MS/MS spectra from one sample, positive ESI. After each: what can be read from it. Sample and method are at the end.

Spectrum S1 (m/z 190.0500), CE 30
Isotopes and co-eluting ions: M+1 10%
50-100% at m/z 190.0500 [C10H8NO3+ (precursor)].
0-10% at m/z 172.0395 [C10H6NO2+ (H2O lost)] 128.0497 [C9H6N+ (CH2O3 lost)].
-> Ion C10H8NO3+, likely [M+H]+ of C10H7NO3; structure open. tR 288 s.
Possible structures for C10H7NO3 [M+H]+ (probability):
  4-oxo-1H-quinoline-3-carboxylic acid, O=C(O)c1cnc2ccccc2c1O: 8%
  O=C(O)c1ccc(O)c2ncccc12: 6%
  something else: 86%

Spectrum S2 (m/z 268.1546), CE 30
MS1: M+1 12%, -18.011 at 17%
50-100% at m/z 74.0600 [C3H8NO+ (C11H14O3 lost)] 250.1454 167.0898.
10-50% at m/z 75.0636 166.0867 [C9H12NO2+ (C5H10O2 lost)] 120.0810 [C8H10N+ (C6H12O4 lost)] 121.0844 250.0835 70.0653 [C4H8N+ (C10H14O4 lost)] 182.0813 [C9H12NO3+ (C5H10O lost)] 86.0967 [C5H12N+ (C9H10O4 lost)] 136.0760 [C8H10NO+ (C6H12O3 lost)] 222.1325 232.1337 [C14H18NO2+ (2 H2O lost)] 84.0810 [C5H10N+ (C9H12O4 lost)] 204.1381 [C13H18NO+ (CH2O2 + H2O lost)] 245.2297.
0-10% at m/z 56.0497 [C3H6N+] 202.1233 [C13H16NO+ (CH6O3 lost)] 165.0547 [C9H9O3+ (C5H13NO lost)] 208.9142 129.1024 72.0807 [C4H10N+ (C10H12O4 lost)] 162.0914 [C10H12NO+ (C4H10O3 lost)] 136.0634 174.0919 [C11H12NO+ (C3H10O3 lost)] 116.0707 [C5H10NO2+ (C9H12O2 lost)] 110.0715.
-> Ion C14H22NO4+, likely [M+H]+ of C14H21NO4; structure open. tR 292 s.

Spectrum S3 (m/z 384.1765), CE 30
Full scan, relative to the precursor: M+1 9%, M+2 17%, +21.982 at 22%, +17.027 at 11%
50-100% at m/z 86.0969 [C5H12N+] 307.1288 [C15H19N2O5+ (C2H7NO2 lost)] 84.0813 [C5H10N+].
10-50% at m/z 110.0712 [C5H8N3+] 70.0652 [C4H8N+] 129.1024 [C6H13N2O+] 384.1729 [C17H26N3O7+ (precursor)] 219.1133 [C12H15N2O2+ (C5H11NO5 lost)] 72.0807 [C4H10N+] 265.1178 [C13H17N2O4+ (C4H9NO3 lost)] 216.1439 244.0966 [C14H14NO3+ (C3H12N2O4 lost)] 84.0449 [C4H6NO+] 202.0871 [C12H12NO2+ (C5H14N2O5 lost)] 349.1398 [C17H21N2O6+ (H2O + NH3 lost)] 215.1393 [C10H19N2O3+ (C7H7NO4 lost)] 130.0866 [C6H12NO2+] 104.1074 [C5H14NO+] 116.0706 [C5H10NO2+].
0-10% at m/z 226.1187 [C10H16N3O3+ (C7H10O4 lost)] 184.0735 377.1915 102.0551 [C4H8NO2+] 261.1241 [C14H17N2O3+ (C3H9NO4 lost)] 209.0931 [C10H13N2O3+ (C7H13NO4 lost)] 209.8789 147.1131 [C6H15N2O2+] 306.1472.
-> Ion formula probably C17H26N3O7+. tR 278 s.

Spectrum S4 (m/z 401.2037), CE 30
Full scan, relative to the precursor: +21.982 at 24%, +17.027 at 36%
50-100% at m/z 70.0653 [C4H8N+] 215.1391 [C10H19N2O3+ (C7H10N2O4 lost)] 86.0969 [C5H12N+] 201.1239 [C9H17N2O3+] 84.0813 [C5H10N+].
10-50% at m/z 110.0710 [C5H8N3+] 72.0807 [C4H10N+] 116.0712 [C5H10NO2+] 271.1214 [C16H17NO3+•] 229.1184 [C10H17N2O4+ (C7H12N2O3 lost)] 123.0551 [C6H7N2O+] 129.1022 [C6H13N2O+] 130.0866 [C6H12NO2+] 187.0715 [C7H11N2O4+] 173.0925 [C7H13N2O3+] 270.1084 [C11H16N3O5+ (C6H13NO2 lost)] 230.0832.
0-10% at m/z 175.1194 [C6H15N4O2+] 286.1401 [C12H20N3O5+ (C5H9NO2 lost)] 269.1061 84.0448 [C4H6NO+] 141.1026 [C7H13N2O+] 193.1100 56.0498 [C3H6N+] 111.0746 155.0808 [C7H11N2O2+] 100.0392 [C4H6NO2+] 149.0742.
-> Ion C17H29N4O7+, likely [M+H]+ of C17H28N4O7; structure open. tR 289 s.

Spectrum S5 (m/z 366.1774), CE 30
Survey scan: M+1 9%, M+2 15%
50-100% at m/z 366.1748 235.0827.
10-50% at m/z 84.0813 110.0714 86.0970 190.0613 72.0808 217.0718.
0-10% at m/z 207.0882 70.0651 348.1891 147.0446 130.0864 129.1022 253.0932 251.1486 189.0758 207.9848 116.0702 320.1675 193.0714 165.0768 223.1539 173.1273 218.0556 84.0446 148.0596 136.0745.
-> Small ions: 165.0768 C7H9N4O+, 130.0864 C6H12NO2+, 129.1022 C6H13N2O+, 110.0714 C5H8N3+, 86.0970 C5H12N+, 84.0813 C5H10N+, 72.0808 C4H10N+, 70.0651 C4H8N+. Commonly read as 110.0714 (histidine immonium), 86.0970 (leucine or isoleucine immonium), 84.0813 (lysine or pipecolate immonium), though other structures fit. Ranked ion formulas (unconfirmed): C16H24N5O5+ 0.47. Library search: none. tR 282 s.

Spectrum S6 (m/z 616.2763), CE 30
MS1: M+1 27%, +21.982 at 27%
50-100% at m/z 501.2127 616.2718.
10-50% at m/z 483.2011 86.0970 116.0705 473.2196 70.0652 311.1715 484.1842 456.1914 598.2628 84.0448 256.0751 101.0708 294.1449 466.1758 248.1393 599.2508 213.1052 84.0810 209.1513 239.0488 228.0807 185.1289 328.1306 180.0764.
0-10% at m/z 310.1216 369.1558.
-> Losses from the precursor: NH3 to 599.2508. Small ions: 116.0705 C5H10NO2+, 101.0708 C4H9N2O+, 86.0970 C5H12N+, 84.0810 C5H10N+, 84.0448 C4H6NO+, 70.0652 C4H8N+. Commonly read as 86.0970 (leucine or isoleucine immonium), 84.0448 (glutamate or glutamine fragment), 70.0652 (proline immonium), though other structures fit. Ranked ion formulas (unconfirmed): C33H38N5O7+ 0.44. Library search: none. tR 284 s.

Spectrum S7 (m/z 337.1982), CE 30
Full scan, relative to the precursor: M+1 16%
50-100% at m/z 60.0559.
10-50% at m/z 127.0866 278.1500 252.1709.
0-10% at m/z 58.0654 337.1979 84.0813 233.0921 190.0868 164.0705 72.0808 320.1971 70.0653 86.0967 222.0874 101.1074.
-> Ranked ion formulas (unconfirmed): C15H25N6O3+ 0.56. Top candidate: [M+H]+ of C15H24N6O3. If C15H25N6O3+: peaks explained: 278.1500 C14H20N3O3+, 252.1709 C13H22N3O2+, 127.0866 C6H11N2O+, 84.0813 C5H10N+, 58.0654 C3H8N+. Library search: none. tR 269 s.

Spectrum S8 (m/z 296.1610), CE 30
50-100% at m/z 296.1602 [C14H22N3O4+ (precursor)] 278.1503 [C14H20N3O3+ (H2O lost)].
10-50% at m/z 84.0814 [C5H10N+] 161.1076 [C10H13N2+ (C4H9NO4 lost)] 70.0651 [C4H8N+] 86.0967 [C5H12N+] 180.0881 84.0447 [C4H6NO+] 130.0860 [C6H12NO2+ (C8H10N2O2 lost)] 72.0808 [C4H10N+] 191.1187 [C11H15N2O+ (C3H7NO3 lost)].
0-10% at m/z 116.0710 [C5H10NO2+ (C9H12N2O2 lost)] 110.0709 [C5H8N3+ (C9H14O4 lost)] 120.0807 [C8H10N+ (C6H12N2O4 lost)] 84.0862 130.0495 [C5H8NO3+ (C9H14N2O lost)] 189.1028 [C11H13N2O+ (C3H9NO3 lost)] 129.1031 [C6H13N2O+ (C8H9NO3 lost)] 74.0600 [C3H8NO+] 60.0445 [C2H6NO+] 209.1285 [C11H17N2O2+ (C3H5NO2 lost)] 185.9144 77.0305.
-> Ion formula probably C14H22N3O4+. The spectrum may be mixed. tR 264 s.

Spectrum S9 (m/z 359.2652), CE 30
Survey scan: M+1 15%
50-100% at m/z 72.0808 [C4H10N+] 129.1023 [C6H13N2O+] 359.2663 [C17H35N4O4+ (precursor)] 84.0813 [C5H10N+] 189.1236 [C8H17N2O3+ (C9H18N2O lost)] 86.0970 [C5H12N+].
10-50% at m/z 171.1131 [C8H15N2O2+ (C9H20N2O2 lost)] 143.1182 [C7H15N2O+] 70.0653 [C4H8N+] 199.1811 [C11H23N2O+ (C6H12N2O3 lost)] 227.1752 [C12H23N2O2+ (C5H12N2O2 lost)] 270.1815 [C13H24N3O3+ (C4H11NO lost)] 183.1500 [C10H19N2O+ (C7H16N2O3 lost)].
0-10% at m/z 228.1707 [C11H22N3O2+ (C6H13NO2 lost)] 116.0706 [C5H10NO2+] 84.0450 [C4H6NO+] 225.1597 [C12H21N2O2+ (C5H14N2O2 lost)] 173.1288 [C8H17N2O2+ (C9H18N2O2 lost)] 102.0552 [C4H8NO2+] 130.0859 [C6H12NO2+] 133.0611 [C4H9N2O3+] 211.1440 [C11H19N2O2+ (C6H16N2O2 lost)] 158.1178 [C8H16NO2+] 110.0706 [C5H8N3+] 56.0499 [C3H6N+] 147.1128 [C6H15N2O2+] 101.1076 [C5H13N2+] 185.1650.
-> Ion formula probably C17H35N4O4+. tR 266 s.
Possible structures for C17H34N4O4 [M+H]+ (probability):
  Lys-Val-Leu, CC(C)CC(NC(=O)C(NC(=O)C(N)CCCCN)C(C)C)C(=O)O: 9%
  Lys-Val-Ile, CCC(C)C(NC(=O)C(NC(=O)C(N)CCCCN)C(C)C)C(=O)O: 8%
  valylisoleucyllysine, CCC(C)C(NC(=O)C(N)C(C)C)C(=O)NC(CCCCN)C(=O)O: 4%
  Lys-Ile-Val, CCC(C)C(NC(=O)C(N)CCCCN)C(=O)NC(C(=O)O)C(C)C: 4%
  VLK, CC(C)CC(NC(=O)C(N)C(C)C)C(=O)NC(CCCCN)C(=O)O: 3%
  something else: 72%

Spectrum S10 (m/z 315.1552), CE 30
50-100% at m/z 315.1553 [C14H23N2O6+ (precursor)] 84.0813 [C5H10N+] 269.1500 [C13H21N2O4+ (CH2O2 lost)] 86.0969 [C5H12N+].
10-50% at m/z 206.1171 [C12H16NO2+ (C2H7NO4 lost)] 70.0653 [C4H8N+] 72.0808 [C4H10N+] 129.1023 [C6H13N2O+ (C8H10O5 lost)] 251.1400 [C13H19N2O3+ (CH2O2 + H2O lost)] 114.0662 289.1621 116.0706 [C5H10NO2+ (C9H13NO4 lost)] 84.0447 [C4H6NO+] 297.1470 170.0605 [C11H8NO+ (C3H15NO5 lost)].
0-10% at m/z 130.0862 [C6H12NO2+ (C8H11NO4 lost)] 82.0657 [C5H8N+] 147.1128 [C6H15N2O2+ (C8H8O4 lost)] 175.1190 157.1343 [C8H17N2O+ (C6H6O5 lost)] 110.0712 229.1312 224.1284 [C12H18NO3+ (C2H5NO3 lost)] 126.0658 74.0600 [C3H8NO+] 215.7828 87.0998 60.0446 [C2H6NO+].
-> Ion formula probably C14H23N2O6+. The spectrum may be mixed. tR 263 s.

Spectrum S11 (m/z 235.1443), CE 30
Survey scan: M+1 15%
50-100% at m/z 147.0442 [C9H7O2+ coumaroyl acylium] 235.1443 [C13H19N2O2+ (precursor)].
10-50% at m/z 86.0968 [C5H12N+ (C8H7NO2 lost)] 218.1188 84.0812 [C5H10N+ (C8H9NO2 lost)] 70.0653 [C4H8N+ (C9H11NO2 lost)] 72.0807 [C4H10N+ (piece *CCCCN)].
0-10% at m/z 89.1078 [C4H13N2+ (piece *NCCCCN)] 199.1811 189.0745 217.0975 218.0982 151.8243 130.0866 139.0754 149.1085 164.0739 144.0812.
-> Likely Coumaroyl putrescin, NCCCCNC(=O)C=Cc1ccc(O)cc1 (C13H18N2O2, [M+H]+). Likely class: Cinnamic acids and derivatives. tR 281 s.
Possible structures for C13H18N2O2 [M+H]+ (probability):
  Coumaroyl putrescin, NCCCCNC(=O)C=Cc1ccc(O)cc1: 81%
  something else: 19%

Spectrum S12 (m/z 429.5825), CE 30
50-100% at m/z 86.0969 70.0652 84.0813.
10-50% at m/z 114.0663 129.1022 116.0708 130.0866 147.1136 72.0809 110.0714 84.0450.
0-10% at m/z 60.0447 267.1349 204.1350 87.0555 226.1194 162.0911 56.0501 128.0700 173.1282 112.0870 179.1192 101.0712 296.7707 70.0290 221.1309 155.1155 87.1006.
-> Small ions: 162.0911 C10H12NO+, 130.0866 C6H12NO2+, 129.1022 C6H13N2O+, 116.0708 C5H10NO2+, 114.0663 C4H8N3O+, 110.0714 C5H8N3+, 87.0555 C3H7N2O+, 86.0969 C5H12N+, 84.0813 C5H10N+, 84.0450 C4H6NO+, 72.0809 C4H10N+, 70.0652 C4H8N+, 60.0447 C2H6NO+. Commonly read as 86.0969 (leucine or isoleucine immonium), 84.0813 (lysine or pipecolate immonium), 70.0652 (proline immonium), though other structures fit. No confident formula. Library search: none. The spectrum may be mixed. tR 280 s.

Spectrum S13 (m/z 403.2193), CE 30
50-100% at m/z 70.0652 [C4H8N+] 84.0813 [C5H10N+] 86.0969 [C5H12N+] 403.2197 [C17H31N4O7+ (precursor)].
10-50% at m/z 72.0808 [C4H10N+] 185.1653 [C10H21N2O+] 129.1024 [C6H13N2O+] 84.0448 [C4H6NO+] 213.1596 [C11H21N2O2+ (C6H10N2O5 lost)] 151.0391 [C8H7O3+] 185.0929 [C8H13N2O3+] 110.0712 [C5H8N3+] 147.1130 [C6H15N2O2+] 201.1228 [C9H17N2O3+] 116.0705 [C5H10NO2+] 157.0981 [C7H13N2O2+] 219.1339 [C9H19N2O4+ (C8H12N2O3 lost)] 74.0601 [C3H8NO+] 130.0864 [C6H12NO2+] 56.0497 [C3H6N+].
0-10% at m/z 167.0814 [C8H11N2O2+] 315.2030 [C14H27N4O4+ (C3H4O3 lost)] 60.0444 [C2H6NO+] 191.1031 [C7H15N2O4+] 284.1943 121.0849 70.0287 [C3H4NO+] 385.2457.
-> Ion C17H31N4O7+, likely [M+H]+ of C17H30N4O7; structure open. Likely class: Polypeptides. This scan alone may not settle the call. tR 279 s.

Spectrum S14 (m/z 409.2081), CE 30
50-100% at m/z 409.2091 [C19H29N4O6+ (precursor)] 84.0813 [C5H10N+].
10-50% at m/z 129.1023 [C6H13N2O+] 188.0708 [C11H10NO2+] 205.0977 [C11H13N2O2+] 70.0651 [C4H8N+] 391.1988 [C19H27N4O5+ (H2O lost)] 182.0814 [C9H12NO3+].
0-10% at m/z 244.1292 [C10H18N3O4+ (C9H11NO2 lost)] 182.0538 86.0968 [C5H12N+] 182.1291 [C9H16N3O+] 72.0805 [C4H10N+] 101.1074 [C5H13N2+] 183.1131 [C9H15N2O2+] 226.1199 181.0496 [C9H9O4+] 136.0759 [C8H10NO+] 84.0447 [C4H6NO+] 392.1799 325.1419 146.0605 [C9H8NO+] 130.0863 [C6H12NO2+] 165.0551 [C9H9O3+] 200.1406 213.1242 209.0924 155.1176.
-> Ion C19H29N4O6+, likely [M+H]+ of C19H28N4O6; structure open. The spectrum may be mixed. tR 277 s.
Possible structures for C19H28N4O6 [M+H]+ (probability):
  Lys-Asp-Phe, NCCCCC(N)C(=O)NC(CC(=O)O)C(=O)NC(Cc1ccccc1)C(=O)O: 21%
  something else: 79%

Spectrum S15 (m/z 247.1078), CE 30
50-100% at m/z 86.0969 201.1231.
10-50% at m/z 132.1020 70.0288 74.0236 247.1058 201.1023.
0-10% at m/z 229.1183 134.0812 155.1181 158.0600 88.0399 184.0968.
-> Ion formula probably C13H15N2O3+. The spectrum may be mixed. tR 281 s.

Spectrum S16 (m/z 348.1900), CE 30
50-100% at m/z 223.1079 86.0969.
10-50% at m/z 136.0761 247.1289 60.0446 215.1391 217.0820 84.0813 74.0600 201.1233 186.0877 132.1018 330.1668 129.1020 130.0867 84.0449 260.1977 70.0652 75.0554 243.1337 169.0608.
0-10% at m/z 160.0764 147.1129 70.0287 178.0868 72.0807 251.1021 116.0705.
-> Small ions: 169.0608 C7H9N2O3+, 147.1129 C6H15N2O2+, 136.0761 C8H10NO+, 132.1018 C6H14NO2+, 130.0867 C6H12NO2+, 129.1020 C6H13N2O+, 116.0705 C5H10NO2+, 86.0969 C5H12N+, 84.0813 C5H10N+, 84.0449 C4H6NO+, 75.0554 C2H7N2O+, 74.0600 C3H8NO+, 72.0807 C4H10N+, 70.0652 C4H8N+, 70.0287 C3H4NO+, 60.0446 C2H6NO+. Commonly read as 136.0761 (tyrosine immonium), 86.0969 (leucine or isoleucine immonium), 84.0813 (lysine or pipecolate immonium), though other structures fit. Ranked ion formulas (unconfirmed): C16H27N3NaO4+ 0.08. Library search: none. The spectrum may be mixed. tR 289 s.

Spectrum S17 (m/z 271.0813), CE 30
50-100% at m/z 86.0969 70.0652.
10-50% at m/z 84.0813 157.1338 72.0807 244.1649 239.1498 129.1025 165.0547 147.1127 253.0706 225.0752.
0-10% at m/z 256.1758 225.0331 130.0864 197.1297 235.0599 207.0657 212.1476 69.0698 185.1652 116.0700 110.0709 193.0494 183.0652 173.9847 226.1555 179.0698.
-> Small ions: 110.0709 C5H8N3+, 84.0813 C5H10N+, 70.0652 C4H8N+, 69.0698 C5H9+. Commonly read as 84.0813 (lysine or pipecolate immonium), 70.0652 (proline immonium), though other structures fit. No confident formula. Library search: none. The spectrum may be mixed. tR 265 s.

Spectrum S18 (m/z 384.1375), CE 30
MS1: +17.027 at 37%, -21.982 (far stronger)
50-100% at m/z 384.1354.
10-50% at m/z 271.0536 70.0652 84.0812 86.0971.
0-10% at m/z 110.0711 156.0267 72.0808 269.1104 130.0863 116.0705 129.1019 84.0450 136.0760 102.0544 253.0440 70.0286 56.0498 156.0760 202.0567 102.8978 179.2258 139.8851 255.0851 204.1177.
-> Small ions: 136.0760 C8H10NO+, 130.0863 C6H12NO2+, 129.1019 C6H13N2O+, 116.0705 C5H10NO2+, 110.0711 C5H8N3+, 84.0812 C5H10N+, 84.0450 C4H6NO+, 72.0808 C4H10N+, 70.0652 C4H8N+, 70.0286 C3H4NO+, 56.0498 C3H6N+. Commonly read as 110.0711 (histidine immonium), 84.0812 (lysine or pipecolate immonium), 70.0652 (proline immonium), though other structures fit. No confident formula. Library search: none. tR 272 s.

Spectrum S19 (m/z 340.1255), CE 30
50-100% at m/z 86.0970 [C5H12N+] 224.0786 [C8H10N5O3+ (C5H8O3 lost)] 84.0814 [C5H10N+] 70.0652 [C4H8N+].
10-50% at m/z 178.0721 [C7H8N5O+ (C6H10O5 lost)] 72.0807 [C4H10N+] 136.0753 [C8H10NO+] 129.1017 [C6H13N2O+] 116.0704 [C5H10NO2+] 120.0815 [C8H10N+] 130.0862 [C6H12NO2+] 56.0497 [C3H6N+] 322.1787 227.0627 147.1129 295.1667 84.0446 [C4H6NO+] 277.1559 110.0709 [C5H8N3+] 331.1844 128.0716 [C6H10NO2+] 263.3287 108.0694 222.1589.
-> Ion C13H18N5O6+, likely [M+H]+ of C13H17N5O6; structure open. Likely class: Purine nucleosides. This scan alone may not settle the call. The spectrum may be mixed. tR 271 s.
Possible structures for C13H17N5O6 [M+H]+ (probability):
  CC(Nc1nc2c(ncn2C2CC(O)C(CO)O2)c(=O)[nH]1)C(=O)O: 31%
  something else: 69%

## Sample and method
Acquired on: Thermo Q Exactive Orbitrap
Sample: run type: pooled QC; material: Feces; chromatography: Reversed phase; Thermo Hypersil GOLD aQ (100 x 2.1mm,1.9um)
Project: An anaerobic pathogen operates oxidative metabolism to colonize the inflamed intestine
